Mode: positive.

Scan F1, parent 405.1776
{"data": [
  {"moz": 405.1786, "rel": 362, "ann": "precursor"},
  {"moz": 371.2550, "rel": 55},
  {"moz": 364.1332, "rel": 218},
  {"moz": 363.1300, "rel": 999, "ann": "C19H20N2NaO4+ loss of C3H6"},
  {"moz": 214.0856, "rel": 180, "ann": "C13H12NO2+ loss of C9H14NNaO2"},
  {"moz": 213.1018, "rel": 753, "ann": "C13H13N2O+ loss of C9H13NaO3"}
]}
C22H26N2NaO4+; most likely C22H26N2O4 as [M+Na]+. No structure assigned. This ion alone may not settle the call. tR 289 s.

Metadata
Source given for the study: animalia
Instrument: maXis
Preparation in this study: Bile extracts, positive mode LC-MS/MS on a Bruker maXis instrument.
Method: positive mode LC-MS/MS, maXis
Material: bile
Study: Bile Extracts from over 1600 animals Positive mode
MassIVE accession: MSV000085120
